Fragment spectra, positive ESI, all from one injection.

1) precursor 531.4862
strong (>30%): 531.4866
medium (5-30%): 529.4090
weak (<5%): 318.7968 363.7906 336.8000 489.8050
Composition C32H64N2NaO2+; not identified further. This ion alone may not settle the call. Elutes at 10.7 min.

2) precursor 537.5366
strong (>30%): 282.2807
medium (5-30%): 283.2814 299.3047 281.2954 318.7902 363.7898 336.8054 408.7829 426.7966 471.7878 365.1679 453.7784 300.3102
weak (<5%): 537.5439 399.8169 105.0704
[M+H]+ of C34H68N2O2; a weak lead is N-[2-(hexadecanoylamino)ethyl]hexadecanamide, CCCCCCCCCCCCCCCC(=O)NCCNC(=O)CCCCCCCCCCCCCCC or something close to it. This scan alone may not settle the call. Confidence 0.68. Elutes at 11.0 min.
Candidates for C34H68N2O2 [M+H]+, with the chance of each: N-[2-(hexadecanoylamino)ethyl]hexadecanamide, CCCCCCCCCCCCCCCC(=O)NCCNC(=O)CCCCCCCCCCCCCCC: 68%; none of these: 32%
Peak assignments: 281.2954 C18H37N2+; 282.2807 C18H36NO+; 299.3047 C18H39N2O+

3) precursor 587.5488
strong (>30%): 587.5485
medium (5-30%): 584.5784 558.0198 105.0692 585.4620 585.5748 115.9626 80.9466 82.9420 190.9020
Likely inorganic or metal-containing ion. Confidence 0.65. Elutes at 11.2 min.

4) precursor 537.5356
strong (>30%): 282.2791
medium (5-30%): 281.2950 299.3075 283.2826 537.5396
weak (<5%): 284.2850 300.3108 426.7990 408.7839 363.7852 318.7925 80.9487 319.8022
[M+H]+ of C34H68N2O2; a weak lead is N-[2-(hexadecanoylamino)ethyl]hexadecanamide, CCCCCCCCCCCCCCCC(=O)NCCNC(=O)CCCCCCCCCCCCCCC or something close to it. Likely class: Fatty Acyls. Confidence 0.68. Elutes at 11.5 min.
Candidates for C34H68N2O2 [M+H]+, with the chance of each: N-[2-(hexadecanoylamino)ethyl]hexadecanamide, CCCCCCCCCCCCCCCC(=O)NCCNC(=O)CCCCCCCCCCCCCCC: 68%; none of these: 32%
Peak assignments: 281.2950 C18H37N2+; 282.2791 C18H36NO+; 299.3075 C18H39N2O+; 537.5396 C34H69N2O2+ (precursor)

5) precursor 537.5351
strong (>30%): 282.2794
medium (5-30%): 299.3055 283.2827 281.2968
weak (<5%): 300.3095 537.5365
[M+H]+ of C34H68N2O2; a weak lead is N-[2-(hexadecanoylamino)ethyl]hexadecanamide, CCCCCCCCCCCCCCCC(=O)NCCNC(=O)CCCCCCCCCCCCCCC or something close to it. Likely class: Fatty Acyls. Confidence 0.68. Elutes at 11.5 min.
Candidates for C34H68N2O2 [M+H]+, with the chance of each: N-[2-(hexadecanoylamino)ethyl]hexadecanamide, CCCCCCCCCCCCCCCC(=O)NCCNC(=O)CCCCCCCCCCCCCCC: 68%; none of these: 32%
Peak assignments: 281.2968 C18H37N2+; 282.2794 C18H36NO+; 299.3055 C18H39N2O+; 537.5365 C34H69N2O2+ (precursor)

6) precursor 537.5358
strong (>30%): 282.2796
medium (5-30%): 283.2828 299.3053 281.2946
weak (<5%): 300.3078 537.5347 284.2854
[M+H]+ of C34H68N2O2; a weak lead is N-[2-(hexadecanoylamino)ethyl]hexadecanamide, CCCCCCCCCCCCCCCC(=O)NCCNC(=O)CCCCCCCCCCCCCCC or something close to it. Likely class: Fatty Acyls. Confidence 0.68. Elutes at 11.6 min.
Candidates for C34H68N2O2 [M+H]+, with the chance of each: N-[2-(hexadecanoylamino)ethyl]hexadecanamide, CCCCCCCCCCCCCCCC(=O)NCCNC(=O)CCCCCCCCCCCCCCC: 68%; none of these: 32%
Peak assignments: 281.2946 C18H37N2+; 282.2796 C18H36NO+; 299.3053 C18H39N2O+; 537.5347 C34H69N2O2+ (precursor)

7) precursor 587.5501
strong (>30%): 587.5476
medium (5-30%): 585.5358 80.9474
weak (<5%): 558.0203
Likely inorganic or metal-containing ion. Confidence 0.80. Elutes at 11.7 min.

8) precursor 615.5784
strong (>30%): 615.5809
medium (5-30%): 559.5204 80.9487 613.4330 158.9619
Composition C38H76N2NaO2+; not identified further. This ion alone may not settle the call. Elutes at 11.9 min.

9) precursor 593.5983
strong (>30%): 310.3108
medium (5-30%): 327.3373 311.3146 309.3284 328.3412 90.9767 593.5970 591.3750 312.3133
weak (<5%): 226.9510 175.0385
[M+H]+ of C38H76N2O2; probably CCCCCCCCCCCCCCCCCC(=O)NCCNC(=O)CCCCCCCCCCCCCCCCC or a near isomer. Likely class: Fatty Acyls. Confidence 0.75. Elutes at 12.0 min.
Candidates for C38H76N2O2 [M+H]+, with the chance of each: CCCCCCCCCCCCCCCCCC(=O)NCCNC(=O)CCCCCCCCCCCCCCCCC: 75%; none of these: 25%
Peak assignments: 309.3284 C20H41N2+; 310.3108 C20H40NO+; 327.3373 C20H43N2O+; 593.5970 C38H77N2O2+ (precursor)

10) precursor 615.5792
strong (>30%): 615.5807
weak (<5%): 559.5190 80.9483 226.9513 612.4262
Likely inorganic or metal-containing ion. This scan alone may not settle the call. Confidence 0.78. Elutes at 12.0 min.

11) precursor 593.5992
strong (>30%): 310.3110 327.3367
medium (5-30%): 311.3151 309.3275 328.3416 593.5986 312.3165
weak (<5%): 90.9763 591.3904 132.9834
[M+H]+ of C38H76N2O2; probably CCCCCCCCCCCCCCCCCC(=O)NCCNC(=O)CCCCCCCCCCCCCCCCC or a near isomer. Likely class: Fatty Acyls. Confidence 0.75. Elutes at 12.0 min.
Candidates for C38H76N2O2 [M+H]+, with the chance of each: CCCCCCCCCCCCCCCCCC(=O)NCCNC(=O)CCCCCCCCCCCCCCCCC: 75%; none of these: 25%
Peak assignments: 309.3275 C20H41N2+; 310.3110 C20H40NO+; 327.3367 C20H43N2O+; 593.5986 C38H77N2O2+ (precursor)

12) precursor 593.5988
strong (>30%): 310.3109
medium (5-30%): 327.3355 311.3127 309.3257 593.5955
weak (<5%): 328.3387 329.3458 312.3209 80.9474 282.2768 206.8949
[M+H]+ of C38H76N2O2; probably CCCCCCCCCCCCCCCCCC(=O)NCCNC(=O)CCCCCCCCCCCCCCCCC or a near isomer. Likely class: Fatty Acyls. Confidence 0.75. Elutes at 12.1 min.
Candidates for C38H76N2O2 [M+H]+, with the chance of each: CCCCCCCCCCCCCCCCCC(=O)NCCNC(=O)CCCCCCCCCCCCCCCCC: 75%; none of these: 25%
Peak assignments: 309.3257 C20H41N2+; 310.3109 C20H40NO+; 327.3355 C20H43N2O+; 593.5955 C38H77N2O2+ (precursor)

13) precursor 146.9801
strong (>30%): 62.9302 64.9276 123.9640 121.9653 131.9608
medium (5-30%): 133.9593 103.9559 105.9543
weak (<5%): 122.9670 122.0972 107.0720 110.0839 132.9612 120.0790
Likely inorganic or metal-containing ion. Confidence 0.80. Elutes at 12.2 min.

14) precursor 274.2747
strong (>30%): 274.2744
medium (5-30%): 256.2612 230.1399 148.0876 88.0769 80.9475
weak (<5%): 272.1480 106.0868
Composition C16H36NO2+; not identified further. This scan alone may not settle the call. Elutes at 12.2 min.

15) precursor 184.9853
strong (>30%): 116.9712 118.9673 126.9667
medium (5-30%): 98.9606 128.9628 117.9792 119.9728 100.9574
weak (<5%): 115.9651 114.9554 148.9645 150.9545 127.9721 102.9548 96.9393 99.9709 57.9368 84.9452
Likely inorganic or metal-containing ion. Confidence 0.80. Elutes at 12.3 min.

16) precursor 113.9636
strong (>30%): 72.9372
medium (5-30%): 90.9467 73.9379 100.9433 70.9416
Likely inorganic or metal-containing ion. Confidence 0.80. Elutes at 12.4 min.

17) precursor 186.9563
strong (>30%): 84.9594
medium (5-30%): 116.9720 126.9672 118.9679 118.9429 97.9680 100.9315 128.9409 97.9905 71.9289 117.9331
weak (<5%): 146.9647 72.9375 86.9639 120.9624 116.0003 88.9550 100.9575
Likely inorganic or metal-containing ion. Confidence 0.80. Elutes at 12.4 min.

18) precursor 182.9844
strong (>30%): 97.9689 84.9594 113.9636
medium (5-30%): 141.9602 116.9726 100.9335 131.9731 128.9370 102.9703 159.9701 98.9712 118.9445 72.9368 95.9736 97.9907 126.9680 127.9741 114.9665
Likely inorganic or metal-containing ion. Confidence 0.80. Elutes at 12.5 min.

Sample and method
Sample origin: Acinonyx jubatus
Acquired on: maXis
Material: Irrigation water
Title: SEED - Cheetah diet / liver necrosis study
